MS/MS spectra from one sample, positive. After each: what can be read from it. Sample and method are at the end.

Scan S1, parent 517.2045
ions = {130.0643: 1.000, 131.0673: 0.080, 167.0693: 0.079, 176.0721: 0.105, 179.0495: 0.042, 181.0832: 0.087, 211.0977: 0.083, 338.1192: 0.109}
[M+NH4]+ of C22H29NO12; a weak lead is O=C(Cc1c[nH]c2ccccc12)OC1C(O)C(O)C(O)C(OC2OC(CO)C(O)C(O)C2O)C1O or something close to it. Class: Indoles and derivatives. Elutes at 1.3 min.
Candidates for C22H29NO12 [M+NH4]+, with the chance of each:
- O=C(Cc1c[nH]c2ccccc12)OC1C(O)C(O)C(O)C(OC2OC(CO)C(O)C(O)C2O)C1O: 0.13
- O=C(Cc1c[nH]c2ccccc12)OC1C(O)C(O)C(OC2OC(CO)C(O)C(O)C2O)C(O)C1O: 0.09
- O=C(Cc1c[nH]c2ccccc12)OC1C(O)C(O)C(O)C(O)C1OC1OC(CO)C(O)C(O)C1O: 0.03
- not listed: 0.75
Peaks:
- 130.0643 C9H8N+
- 167.0693 C9H11O3+
- 176.0721 C10H10NO2+
- 179.0495 C13H7O+
- 181.0832 C5H13N2O5+
- 211.0977 C11H15O4+

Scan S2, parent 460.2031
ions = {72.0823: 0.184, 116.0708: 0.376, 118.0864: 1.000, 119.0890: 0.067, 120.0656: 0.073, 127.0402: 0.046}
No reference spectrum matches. Candidate ion formulas, none certain: C21H34NO8S+ (84% of fragment height). Small ions: 120.0656 C4H10NO3+, 118.0864 C5H12NO2+, 116.0708 C5H10NO2+. Elutes at 0.3 min.

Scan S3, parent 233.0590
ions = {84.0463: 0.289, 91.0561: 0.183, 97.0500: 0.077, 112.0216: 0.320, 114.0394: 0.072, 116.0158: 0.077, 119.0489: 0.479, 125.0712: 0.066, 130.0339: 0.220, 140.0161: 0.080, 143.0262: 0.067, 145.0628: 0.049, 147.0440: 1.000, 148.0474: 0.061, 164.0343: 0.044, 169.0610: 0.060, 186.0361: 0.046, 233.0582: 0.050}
Best ion formula, uncertain: C8H13N2O4S+. This spectrum alone may not be enough to confirm it. Elutes at 0.8 min.

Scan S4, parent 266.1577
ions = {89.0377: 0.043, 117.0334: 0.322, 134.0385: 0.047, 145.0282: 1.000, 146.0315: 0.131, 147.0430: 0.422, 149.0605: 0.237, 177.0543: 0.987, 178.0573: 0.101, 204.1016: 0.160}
Likely Feruloylputrescine, COc1cc(C=CC(=O)NCCCCN)ccc1O (C14H20N2O3, [M+H]+). What was isolated is the M+1 isotope of that ion. Elutes at 1.2 min.

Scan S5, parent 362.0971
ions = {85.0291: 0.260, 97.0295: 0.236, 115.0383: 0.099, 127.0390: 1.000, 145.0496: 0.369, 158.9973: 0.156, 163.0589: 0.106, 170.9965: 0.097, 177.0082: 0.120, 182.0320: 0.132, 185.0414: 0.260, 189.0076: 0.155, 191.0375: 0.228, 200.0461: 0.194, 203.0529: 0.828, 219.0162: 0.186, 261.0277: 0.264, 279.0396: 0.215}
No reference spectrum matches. No formula scored well. Mass differences fit C6H12O6 to 182.0320. Small ions: 97.0295 C5H5O2+, 85.0291 C4H5O2+. Elutes at 0.4 min.

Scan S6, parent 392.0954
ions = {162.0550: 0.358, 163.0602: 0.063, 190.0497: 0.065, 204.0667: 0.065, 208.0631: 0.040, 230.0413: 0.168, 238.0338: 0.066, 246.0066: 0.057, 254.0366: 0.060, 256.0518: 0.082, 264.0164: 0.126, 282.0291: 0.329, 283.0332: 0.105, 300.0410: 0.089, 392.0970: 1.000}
Composition C16H19NNaO9+; not identified further. Another ion of the same compound would help confirm this. Elutes at 1.4 min.

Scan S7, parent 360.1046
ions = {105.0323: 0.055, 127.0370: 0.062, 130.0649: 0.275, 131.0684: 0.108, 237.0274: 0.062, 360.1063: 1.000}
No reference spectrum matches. Candidate ion formulas, none certain: C13H18N3O9+ (100% of fragment height). Small ions: 130.0649 C9H8N+. Elutes at 1.2 min.

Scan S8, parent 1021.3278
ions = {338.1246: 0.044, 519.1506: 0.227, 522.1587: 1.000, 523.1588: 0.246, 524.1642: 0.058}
Composition C44H58N2NaO24+; not identified further. Another ion of the same compound would help confirm this. Some main peaks are unassigned, so the spectrum may be mixed. Elutes at 2.1 min.

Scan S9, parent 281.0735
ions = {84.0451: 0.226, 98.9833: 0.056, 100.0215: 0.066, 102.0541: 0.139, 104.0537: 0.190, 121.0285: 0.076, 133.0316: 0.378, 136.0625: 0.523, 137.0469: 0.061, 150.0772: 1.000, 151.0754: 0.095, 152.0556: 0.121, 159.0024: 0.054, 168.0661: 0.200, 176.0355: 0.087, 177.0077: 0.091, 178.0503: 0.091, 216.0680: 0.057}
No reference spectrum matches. No formula scored well. Small ions: 102.0541 C4H8NO2+, 84.0451 C4H6NO+. Elutes at 0.5 min.

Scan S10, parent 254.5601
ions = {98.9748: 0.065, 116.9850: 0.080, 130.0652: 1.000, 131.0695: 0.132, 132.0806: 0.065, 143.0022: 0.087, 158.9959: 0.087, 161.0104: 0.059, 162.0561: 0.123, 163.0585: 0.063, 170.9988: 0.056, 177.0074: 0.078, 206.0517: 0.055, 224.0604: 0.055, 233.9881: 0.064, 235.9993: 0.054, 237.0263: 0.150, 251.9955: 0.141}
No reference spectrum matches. No formula scored well. Elutes at 1.4 min.

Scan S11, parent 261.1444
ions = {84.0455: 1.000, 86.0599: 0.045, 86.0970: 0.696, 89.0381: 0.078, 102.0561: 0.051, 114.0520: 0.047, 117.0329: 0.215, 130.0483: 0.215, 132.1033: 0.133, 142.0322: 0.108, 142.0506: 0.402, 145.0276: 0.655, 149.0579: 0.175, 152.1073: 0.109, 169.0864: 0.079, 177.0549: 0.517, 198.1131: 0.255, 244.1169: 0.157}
Likely gamma-Glutamylleucine, CC(C)CC(NC(=O)CCC(N)C(=O)O)C(=O)O or a close isomer (C11H20N2O5, [M+H]+). Class: Carboxylic acids and derivatives. Elutes at 1.2 min.
Candidates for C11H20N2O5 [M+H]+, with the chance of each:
- gamma-Glutamylleucine, CC(C)CC(NC(=O)CCC(N)C(=O)O)C(=O)O: 0.45
- gamma-Glu-Ile, CCC(C)C(NC(=O)CCC(N)C(=O)O)C(=O)O: 0.05
- CC(C)CC(NC(CCC(N)=O)C(=O)O)C(=O)O: 0.04
- Glu-Leu, CC(C)CC(NC(=O)C(N)CCC(=O)O)C(=O)O: 0.03
- not listed: 0.43
Peaks:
- 84.0455 C4H6NO+
- 86.0599 C4H8NO+
- 86.0970 C5H12N+
- 89.0381 C7H5+
- 102.0561 C4H8NO2+
- 117.0329 C8H5O+
- 132.1033 C6H14NO2+
- 142.0506 C6H8NO3+
- 152.1073 C9H14NO+
- 169.0864 C9H13O3+ (loss of C2H8N2O2)
- 198.1131 C10H16NO3+ (loss of CH5NO2)
- 244.1169 C11H18NO5+ (loss of NH3)

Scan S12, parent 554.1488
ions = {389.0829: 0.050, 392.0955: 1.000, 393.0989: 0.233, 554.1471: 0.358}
Best ion formula, uncertain: C22H29NNaO14+. Elutes at 1.6 min.
Peaks:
- 389.0829 C17H18NaO9+
- 392.0955 C16H19NNaO9+
- 554.1471 precursor

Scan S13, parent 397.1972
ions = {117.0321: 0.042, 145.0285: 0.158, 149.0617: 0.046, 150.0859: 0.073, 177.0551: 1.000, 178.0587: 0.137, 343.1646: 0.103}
Likely formula C19H28N2O7 ([M+H]+, ion C19H29N2O7+). Elutes at 2.5 min.
Peaks:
- 145.0285 C9H5O2+
- 177.0551 C10H9O3+
- 343.1646 C19H23N2O4+ (loss of 3 H2O)

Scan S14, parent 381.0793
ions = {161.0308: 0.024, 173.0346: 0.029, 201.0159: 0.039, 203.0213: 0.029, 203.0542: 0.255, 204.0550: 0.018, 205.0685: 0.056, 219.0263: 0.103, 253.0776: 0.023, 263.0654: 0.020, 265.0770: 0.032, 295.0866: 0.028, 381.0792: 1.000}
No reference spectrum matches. No formula scored well. Mass differences fit C6H10O5 to 219.0263, C6H12O6 to 201.0159. Elutes at 0.2 min.

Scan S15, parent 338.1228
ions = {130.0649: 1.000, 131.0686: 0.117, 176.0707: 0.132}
[M+H]+ of C16H19NO7; a weak lead is 1-DL-(Indole-3-acetyl)-myo-inositol, O=C(Cc1c[nH]c2ccccc12)OC1C(O)C(O)C(O)C(O)C1O or something close to it. Class: Indoles and derivatives. Elutes at 2.3 min.
Candidates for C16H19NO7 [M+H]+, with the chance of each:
- 1-DL-(Indole-3-acetyl)-myo-inositol, O=C(Cc1c[nH]c2ccccc12)OC1C(O)C(O)C(O)C(O)C1O: 0.26
- Iaa-glucose, O=C(Cc1c[nH]c2ccccc12)OC1OC(CO)C(O)C(O)C1O: 0.15
- not listed: 0.59
Peaks:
- 130.0649 C9H8N+
- 176.0707 C10H10NO2+

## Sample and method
Source given for the study: food metagenome
Instrument: maXis
Preparation in this study: Standard ethanol extraction; C18 reversed-phase UHPLC; Bruker maXis Impact Q-TOF, positive polarity LC-MS/MS.
Method: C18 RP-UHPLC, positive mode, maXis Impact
Material: corn
Extract: ethanol
Treatment: raw
Study: GFOP - Food - Plate12 fruit vegetable
Tags: Global FoodOmics, food, fruit, vegetable, GFOP, metabolome
